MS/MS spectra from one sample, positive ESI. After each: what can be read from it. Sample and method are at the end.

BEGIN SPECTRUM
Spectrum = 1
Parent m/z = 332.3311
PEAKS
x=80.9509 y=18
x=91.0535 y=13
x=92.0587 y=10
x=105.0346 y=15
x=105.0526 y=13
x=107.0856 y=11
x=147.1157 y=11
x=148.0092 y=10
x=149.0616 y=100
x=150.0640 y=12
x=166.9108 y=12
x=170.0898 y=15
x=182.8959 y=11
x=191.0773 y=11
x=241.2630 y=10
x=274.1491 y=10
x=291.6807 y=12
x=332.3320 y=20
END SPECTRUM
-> Ion formula probably C23H42N+. Much of the strong signal is not assigned to this ion. It comes off at 621 s.

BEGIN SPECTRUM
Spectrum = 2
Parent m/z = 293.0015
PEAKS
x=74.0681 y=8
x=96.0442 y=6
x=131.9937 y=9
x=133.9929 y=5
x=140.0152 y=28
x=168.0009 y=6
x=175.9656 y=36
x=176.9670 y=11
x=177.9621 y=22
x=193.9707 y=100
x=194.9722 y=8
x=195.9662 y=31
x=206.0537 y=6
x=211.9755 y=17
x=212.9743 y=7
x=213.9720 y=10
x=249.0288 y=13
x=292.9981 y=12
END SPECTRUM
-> Likely inorganic or metal-containing ion. It comes off at 11 s.

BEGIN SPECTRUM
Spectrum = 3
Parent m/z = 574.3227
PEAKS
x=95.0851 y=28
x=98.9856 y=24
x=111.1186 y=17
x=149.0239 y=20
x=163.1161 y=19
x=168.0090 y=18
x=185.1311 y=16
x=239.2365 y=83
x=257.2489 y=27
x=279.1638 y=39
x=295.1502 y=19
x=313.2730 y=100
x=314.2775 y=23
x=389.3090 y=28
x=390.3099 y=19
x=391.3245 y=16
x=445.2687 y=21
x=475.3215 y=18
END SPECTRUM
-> Small ions: 95.0851 C7H11+. It comes off at 400 s.

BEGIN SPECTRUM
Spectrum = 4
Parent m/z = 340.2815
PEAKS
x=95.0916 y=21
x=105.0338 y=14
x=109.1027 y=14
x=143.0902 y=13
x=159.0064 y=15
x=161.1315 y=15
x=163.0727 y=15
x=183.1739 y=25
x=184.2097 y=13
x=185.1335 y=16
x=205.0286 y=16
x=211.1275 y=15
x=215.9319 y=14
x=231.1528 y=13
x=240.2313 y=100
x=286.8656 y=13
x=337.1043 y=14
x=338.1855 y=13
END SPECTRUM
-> Ion formula probably C18H39NNaO3+. This ion alone may not settle the call. It comes off at 305 s.

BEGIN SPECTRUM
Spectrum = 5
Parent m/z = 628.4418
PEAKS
x=104.1082 y=42
x=105.1177 y=10
x=132.1064 y=7
x=149.0968 y=7 "C10H13O+"
x=169.1187 y=8
x=172.0838 y=8
x=203.1404 y=7
x=239.1145 y=8
x=361.3589 y=6
x=389.2332 y=8
x=397.0509 y=7
x=403.0785 y=6
x=417.2450 y=8
x=493.2650 y=8
x=513.1791 y=7
x=610.4292 y=100 "C34H60NO8+"
x=611.4303 y=57
x=612.4280 y=9
END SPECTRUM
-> Ion formula probably C34H62NO9+. It comes off at 363 s.

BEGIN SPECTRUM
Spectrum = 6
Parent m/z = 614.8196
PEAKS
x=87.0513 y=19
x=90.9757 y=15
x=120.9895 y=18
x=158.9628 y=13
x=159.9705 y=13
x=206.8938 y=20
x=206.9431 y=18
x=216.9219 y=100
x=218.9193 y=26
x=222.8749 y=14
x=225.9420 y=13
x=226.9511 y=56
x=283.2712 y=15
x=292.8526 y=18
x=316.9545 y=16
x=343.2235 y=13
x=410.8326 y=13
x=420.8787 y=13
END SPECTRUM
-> Likely inorganic or metal-containing ion. It comes off at 785 s.

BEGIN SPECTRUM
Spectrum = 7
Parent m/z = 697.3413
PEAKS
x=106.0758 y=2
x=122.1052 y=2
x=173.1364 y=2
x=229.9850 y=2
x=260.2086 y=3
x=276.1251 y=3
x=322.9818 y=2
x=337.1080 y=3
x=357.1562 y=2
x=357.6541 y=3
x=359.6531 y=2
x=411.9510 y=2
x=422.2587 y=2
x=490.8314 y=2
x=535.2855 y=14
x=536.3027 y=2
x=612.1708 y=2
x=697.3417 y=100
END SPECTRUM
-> Unassigned. It comes off at 330 s.

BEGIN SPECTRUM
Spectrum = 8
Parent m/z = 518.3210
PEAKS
x=57.0205 y=11
x=86.0987 y=11
x=96.0878 y=11
x=125.0039 y=14
x=135.1174 y=11 "C10H15+"
x=140.0675 y=11 "C5H11NNaO2+"
x=146.9297 y=11
x=146.9837 y=43 "C4H4O4P+"
x=148.9850 y=11
x=157.0223 y=10
x=184.8280 y=10
x=230.9563 y=12
x=313.2721 y=100 "C19H37O3+"
x=314.2789 y=28
x=388.2234 y=10 "C17H36NNaO5P+"
x=406.2610 y=10
x=459.2440 y=42
x=459.2801 y=12
END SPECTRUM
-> Tentatively the lipid PC O-16:0 (C24H50NO7P, [M+Na]+). It comes off at 376 s.

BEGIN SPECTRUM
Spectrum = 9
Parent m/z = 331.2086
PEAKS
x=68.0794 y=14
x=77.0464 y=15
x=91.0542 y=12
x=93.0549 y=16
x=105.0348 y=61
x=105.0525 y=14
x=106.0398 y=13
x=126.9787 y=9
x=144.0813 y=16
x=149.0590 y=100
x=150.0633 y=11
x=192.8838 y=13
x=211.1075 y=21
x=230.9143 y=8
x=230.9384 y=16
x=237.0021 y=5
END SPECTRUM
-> Small ions: 93.0549 C3H9O3+, 91.0542 C7H7+. It comes off at 95 s.

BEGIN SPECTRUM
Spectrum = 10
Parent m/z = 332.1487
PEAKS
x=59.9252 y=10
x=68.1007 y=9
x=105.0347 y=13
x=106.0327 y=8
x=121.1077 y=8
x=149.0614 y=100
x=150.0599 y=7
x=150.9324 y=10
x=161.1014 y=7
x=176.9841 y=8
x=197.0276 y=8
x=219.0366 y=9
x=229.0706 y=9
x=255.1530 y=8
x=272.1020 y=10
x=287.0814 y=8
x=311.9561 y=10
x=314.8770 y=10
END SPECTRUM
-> Ion formula probably C18H22NO5+. Much of the strong signal is not assigned to this ion. It comes off at 96 s.

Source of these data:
Study organism: Porites
Instrument: maXis
Method: maXis QTOF
Data set: Coral Interface Metabolomics
Repository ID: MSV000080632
